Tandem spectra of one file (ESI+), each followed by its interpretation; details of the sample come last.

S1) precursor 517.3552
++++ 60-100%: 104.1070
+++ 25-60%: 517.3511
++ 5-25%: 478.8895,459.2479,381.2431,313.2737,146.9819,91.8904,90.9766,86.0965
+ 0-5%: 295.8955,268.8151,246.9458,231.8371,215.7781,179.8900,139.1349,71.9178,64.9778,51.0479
By mass alone: 104.1070 C5H14NO+, 86.0965 C5H12N+. Possible markers: 104.1070 (choline), 86.0965 (leucine or isoleucine immonium). Formula: undetermined. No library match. RT 5.3 min.

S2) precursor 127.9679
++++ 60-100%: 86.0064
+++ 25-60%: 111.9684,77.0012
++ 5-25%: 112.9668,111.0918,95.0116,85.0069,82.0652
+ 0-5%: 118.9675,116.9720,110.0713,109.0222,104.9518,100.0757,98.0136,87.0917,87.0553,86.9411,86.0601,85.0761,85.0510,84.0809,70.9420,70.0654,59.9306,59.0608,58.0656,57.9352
Formula: undetermined. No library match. RT 8.3 min.

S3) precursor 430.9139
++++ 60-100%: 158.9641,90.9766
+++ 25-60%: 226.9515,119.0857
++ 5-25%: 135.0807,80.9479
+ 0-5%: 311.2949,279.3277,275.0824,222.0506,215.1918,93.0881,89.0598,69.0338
Probably not a sample metabolite as such: salt cluster ion, C6H6O12Na7+. RT 6.3 min.

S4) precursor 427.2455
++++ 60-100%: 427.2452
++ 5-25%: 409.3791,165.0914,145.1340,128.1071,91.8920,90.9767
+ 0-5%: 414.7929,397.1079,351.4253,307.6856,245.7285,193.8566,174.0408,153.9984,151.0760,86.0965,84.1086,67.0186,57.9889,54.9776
By mass alone: 174.0408 C7H4N5O+, 165.0914 C10H13O2+, 151.0760 C9H11O2+, 145.1340 C7H17N2O+, 128.1071 C7H14NO+, 86.0965 C5H12N+. Possible markers: 86.0965 (leucine or isoleucine immonium). Formula: undetermined. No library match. RT 5.4 min.

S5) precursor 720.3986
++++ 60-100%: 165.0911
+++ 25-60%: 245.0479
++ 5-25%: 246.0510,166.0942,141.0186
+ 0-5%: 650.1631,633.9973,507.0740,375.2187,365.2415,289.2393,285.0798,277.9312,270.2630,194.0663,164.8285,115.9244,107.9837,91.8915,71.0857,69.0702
By mass alone: 165.0911 C10H13O2+, 141.0186 C6H5O4+. Formula: undetermined. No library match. RT 5.5 min.

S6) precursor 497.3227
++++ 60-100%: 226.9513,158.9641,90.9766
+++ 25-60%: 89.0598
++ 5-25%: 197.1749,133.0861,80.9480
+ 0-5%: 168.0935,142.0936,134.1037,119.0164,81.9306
Best ion formula, uncertain: C29H46NaO5+. This ion alone may not settle the call. Some main peaks are unassigned, so the spectrum may be mixed. RT 6.5 min.

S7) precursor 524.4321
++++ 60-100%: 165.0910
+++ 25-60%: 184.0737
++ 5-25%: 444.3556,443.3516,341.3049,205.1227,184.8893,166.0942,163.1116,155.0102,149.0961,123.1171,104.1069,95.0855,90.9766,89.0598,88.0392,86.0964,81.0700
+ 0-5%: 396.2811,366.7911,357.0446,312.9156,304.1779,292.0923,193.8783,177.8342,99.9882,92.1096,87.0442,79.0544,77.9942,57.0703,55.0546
Best ion formula, uncertain: C31H58NO5+. A better scan would help confirm this. RT 6.0 min.
Peak formulas, by exact mass: 57.0703 C4H9+ | 79.0544 C6H7+ | 81.0700 C6H9+ | 95.0855 C7H11+ | 123.1171 C9H15+ | 149.0961 C10H13O+ | 163.1116 C11H15O+ | 165.0910 C10H13O2+ | 184.0737 C9H12O4+• | 205.1227 C13H17O2+ | 341.3049 C21H41O3+ | 443.3516 C29H47O3+ (loss of C2H11NO2)

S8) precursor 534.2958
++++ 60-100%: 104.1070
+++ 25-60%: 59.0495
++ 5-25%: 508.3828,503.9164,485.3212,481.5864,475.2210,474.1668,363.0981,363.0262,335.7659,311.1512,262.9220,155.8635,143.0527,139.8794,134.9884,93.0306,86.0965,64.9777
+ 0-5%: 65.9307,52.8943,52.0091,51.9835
Likely the lipid LPC 16:0 (C24H50NO7P, [M+K]+). RT 5.3 min.
Peak formulas, by exact mass: 59.0495 C3H7O+ | 86.0965 C5H12N+ | 104.1070 C5H14NO+ | 363.0981 C13H25KO7P+ | 475.2210 C21H41KO7P+ (loss of C3H9N)

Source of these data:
Source: Homo sapiens
Instrument: Q Exactive
Study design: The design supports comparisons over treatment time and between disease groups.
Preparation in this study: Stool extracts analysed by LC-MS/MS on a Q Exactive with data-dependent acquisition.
Sample metadata: clinical group: inflammatory bowel disease; material: feces; time: week 4
Project: Untargeted Metabolomics Samples UCSD
